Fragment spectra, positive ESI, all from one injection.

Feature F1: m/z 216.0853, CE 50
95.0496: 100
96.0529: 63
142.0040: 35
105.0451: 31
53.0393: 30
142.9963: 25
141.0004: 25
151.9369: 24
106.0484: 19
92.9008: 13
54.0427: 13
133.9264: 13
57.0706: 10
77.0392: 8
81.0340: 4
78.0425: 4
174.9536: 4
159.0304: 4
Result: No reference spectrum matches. Formula: undetermined. The spectrum may be mixed. Observed at 717 s.

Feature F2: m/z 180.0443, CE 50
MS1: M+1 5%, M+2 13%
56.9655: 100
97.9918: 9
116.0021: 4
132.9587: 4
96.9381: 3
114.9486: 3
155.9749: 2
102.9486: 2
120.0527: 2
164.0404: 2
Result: Reads as calcium adduct ion (CaC6H10N3O+). Observed at 717 s.

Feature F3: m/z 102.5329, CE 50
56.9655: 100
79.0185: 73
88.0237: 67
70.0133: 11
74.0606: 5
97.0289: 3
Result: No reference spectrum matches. Formula: undetermined. The spectrum may be mixed. Observed at 717 s.

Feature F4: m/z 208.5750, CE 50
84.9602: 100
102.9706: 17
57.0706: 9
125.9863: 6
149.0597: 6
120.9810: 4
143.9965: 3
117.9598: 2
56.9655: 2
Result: Reads as inorganic or metal-containing ion. The spectrum may be mixed. Observed at 717 s.

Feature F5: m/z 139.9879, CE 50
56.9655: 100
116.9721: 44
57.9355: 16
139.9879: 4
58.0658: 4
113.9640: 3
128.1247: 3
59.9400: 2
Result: Reads as inorganic or metal-containing ion. The spectrum may be mixed. Observed at 717 s.

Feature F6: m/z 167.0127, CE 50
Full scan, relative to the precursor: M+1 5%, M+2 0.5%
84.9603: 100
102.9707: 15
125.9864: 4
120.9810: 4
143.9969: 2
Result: Reads as inorganic or metal-containing ion. Observed at 718 s.

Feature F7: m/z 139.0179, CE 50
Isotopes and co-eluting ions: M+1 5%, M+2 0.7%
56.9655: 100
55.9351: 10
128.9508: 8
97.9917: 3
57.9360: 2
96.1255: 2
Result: Reads as inorganic or metal-containing ion. Observed at 718 s.

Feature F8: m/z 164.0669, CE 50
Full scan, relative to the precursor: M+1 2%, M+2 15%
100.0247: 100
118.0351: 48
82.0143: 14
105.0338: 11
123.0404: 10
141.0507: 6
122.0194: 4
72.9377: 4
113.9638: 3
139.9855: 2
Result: Reads as magnesium adduct ion (MgC6H10N3O+). Observed at 718 s.

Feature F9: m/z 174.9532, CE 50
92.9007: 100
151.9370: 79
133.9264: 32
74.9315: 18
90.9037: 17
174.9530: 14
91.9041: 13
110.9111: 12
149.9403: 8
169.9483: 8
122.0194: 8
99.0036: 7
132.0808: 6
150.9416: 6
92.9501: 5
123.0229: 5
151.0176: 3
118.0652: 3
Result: Reads as inorganic or metal-containing ion. Observed at 718 s.

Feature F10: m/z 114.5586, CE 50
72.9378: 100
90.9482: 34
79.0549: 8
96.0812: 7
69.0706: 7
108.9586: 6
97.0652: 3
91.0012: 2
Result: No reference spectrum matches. Formula: undetermined. The spectrum may be mixed. Observed at 718 s.

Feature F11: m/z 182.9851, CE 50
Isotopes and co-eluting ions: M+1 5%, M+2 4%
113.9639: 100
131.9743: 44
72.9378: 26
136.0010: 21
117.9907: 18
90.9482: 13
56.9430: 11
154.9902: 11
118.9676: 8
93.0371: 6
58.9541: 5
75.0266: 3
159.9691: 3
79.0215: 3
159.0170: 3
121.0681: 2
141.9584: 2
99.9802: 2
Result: Reads as inorganic or metal-containing ion. Observed at 719 s.

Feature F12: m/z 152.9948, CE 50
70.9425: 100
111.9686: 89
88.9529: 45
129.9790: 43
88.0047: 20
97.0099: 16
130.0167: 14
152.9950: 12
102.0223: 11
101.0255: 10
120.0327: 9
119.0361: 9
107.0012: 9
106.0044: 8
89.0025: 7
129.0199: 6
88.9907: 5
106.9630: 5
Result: Reads as inorganic or metal-containing ion. Observed at 719 s.

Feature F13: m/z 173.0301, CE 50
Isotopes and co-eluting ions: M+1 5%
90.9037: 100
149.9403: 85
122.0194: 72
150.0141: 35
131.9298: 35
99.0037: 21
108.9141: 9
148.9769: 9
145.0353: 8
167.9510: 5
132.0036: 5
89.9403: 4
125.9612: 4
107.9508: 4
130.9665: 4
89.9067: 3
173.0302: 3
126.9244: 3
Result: Reads as inorganic or metal-containing ion. This scan alone may not settle the call. Observed at 720 s.

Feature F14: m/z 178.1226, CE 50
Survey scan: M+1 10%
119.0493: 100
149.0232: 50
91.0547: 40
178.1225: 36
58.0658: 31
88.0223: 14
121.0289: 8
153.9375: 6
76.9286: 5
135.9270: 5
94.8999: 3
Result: Ion formula probably C11H16NO+. This spectrum alone may not be enough to confirm it. Observed at 720 s.
Possible structures for C11H16NO [M]+ (probability): 28% trimethyl(phenacyl)azanium, C[N+](C)(C)CC(=O)c1ccccc1 | 17% (2-formylphenyl)methyl-trimethylazanium, C[N+](C)(C)Cc1ccccc1C=O | 5% (3-formylphenyl)methyl-trimethylazanium, C[N+](C)(C)Cc1cccc(C=O)c1 | 4% [(E)-2-(4-hydroxyphenyl)ethenyl]-trimethylazanium, C[N+](C)(C)C=Cc1ccc(O)cc1 | 46% other

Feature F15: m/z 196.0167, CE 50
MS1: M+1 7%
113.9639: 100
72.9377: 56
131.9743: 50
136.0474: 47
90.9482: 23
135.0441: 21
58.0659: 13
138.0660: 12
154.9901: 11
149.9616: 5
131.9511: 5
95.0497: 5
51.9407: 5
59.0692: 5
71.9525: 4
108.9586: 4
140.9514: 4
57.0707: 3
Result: Reads as inorganic or metal-containing ion. Observed at 720 s.

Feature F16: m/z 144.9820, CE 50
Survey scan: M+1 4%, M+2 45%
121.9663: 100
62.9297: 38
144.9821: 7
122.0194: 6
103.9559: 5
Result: Reads as inorganic or metal-containing ion. Observed at 721 s.

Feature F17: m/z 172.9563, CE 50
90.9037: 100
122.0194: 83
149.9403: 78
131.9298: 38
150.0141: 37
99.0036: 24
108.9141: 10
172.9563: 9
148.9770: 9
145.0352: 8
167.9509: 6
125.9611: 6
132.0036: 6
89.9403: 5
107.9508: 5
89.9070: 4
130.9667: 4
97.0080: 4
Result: Reads as inorganic or metal-containing ion. The spectrum may be mixed. Observed at 721 s.

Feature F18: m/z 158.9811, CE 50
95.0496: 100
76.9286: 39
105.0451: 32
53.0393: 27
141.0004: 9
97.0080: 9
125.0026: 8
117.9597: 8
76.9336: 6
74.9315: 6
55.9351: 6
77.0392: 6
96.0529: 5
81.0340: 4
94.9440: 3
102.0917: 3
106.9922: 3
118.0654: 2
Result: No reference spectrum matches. Formula: undetermined. Observed at 721 s.

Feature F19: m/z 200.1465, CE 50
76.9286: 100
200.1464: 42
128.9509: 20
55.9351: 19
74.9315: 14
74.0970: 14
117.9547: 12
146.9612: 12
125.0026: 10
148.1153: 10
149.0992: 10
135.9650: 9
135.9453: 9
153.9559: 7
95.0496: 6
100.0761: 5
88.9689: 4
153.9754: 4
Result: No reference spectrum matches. Formula: undetermined. The spectrum may be mixed. Observed at 721 s.

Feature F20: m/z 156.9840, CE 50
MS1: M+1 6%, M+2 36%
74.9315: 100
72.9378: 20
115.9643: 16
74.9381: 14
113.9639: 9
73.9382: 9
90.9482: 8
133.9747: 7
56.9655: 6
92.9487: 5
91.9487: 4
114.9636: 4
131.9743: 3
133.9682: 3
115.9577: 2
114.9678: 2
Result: Reads as inorganic or metal-containing ion. Observed at 722 s.

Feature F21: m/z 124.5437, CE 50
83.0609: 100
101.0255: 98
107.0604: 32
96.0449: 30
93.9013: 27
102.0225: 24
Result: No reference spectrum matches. Formula: undetermined. The spectrum may be mixed. Observed at 722 s.

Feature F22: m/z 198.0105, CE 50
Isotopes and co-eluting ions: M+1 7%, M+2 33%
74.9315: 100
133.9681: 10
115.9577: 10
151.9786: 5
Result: Reads as inorganic or metal-containing ion. Observed at 723 s.

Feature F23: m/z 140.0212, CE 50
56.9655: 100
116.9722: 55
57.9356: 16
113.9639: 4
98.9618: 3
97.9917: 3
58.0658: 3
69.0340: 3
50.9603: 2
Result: Reads as inorganic or metal-containing ion. Observed at 723 s.

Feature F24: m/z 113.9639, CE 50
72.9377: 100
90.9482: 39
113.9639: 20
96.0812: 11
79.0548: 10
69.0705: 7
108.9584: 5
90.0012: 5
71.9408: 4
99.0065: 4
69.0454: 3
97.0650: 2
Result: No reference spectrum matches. Formula: undetermined. The spectrum may be mixed. Observed at 724 s.

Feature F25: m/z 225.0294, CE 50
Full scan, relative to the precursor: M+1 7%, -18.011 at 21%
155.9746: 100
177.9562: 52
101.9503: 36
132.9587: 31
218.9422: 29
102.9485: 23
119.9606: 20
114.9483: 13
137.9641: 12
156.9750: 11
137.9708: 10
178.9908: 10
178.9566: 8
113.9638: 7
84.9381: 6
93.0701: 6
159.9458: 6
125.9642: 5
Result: Reads as inorganic or metal-containing ion. Observed at 724 s.

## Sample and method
MS platform: Thermo Q Exactive HF hybrid Orbitrap
Study design: Particulate metabolites were measured in surface seawater near the Hawaiian coast during a volcanic eruption. Stations differ in impact from lava-driven upwelling, with one station inside a phytoplankton bloom and another oligotrophic. The study asks how community metabolism differs between them.
Run type: pooled QC
Sample metadata: material: Phytoplankton
Title: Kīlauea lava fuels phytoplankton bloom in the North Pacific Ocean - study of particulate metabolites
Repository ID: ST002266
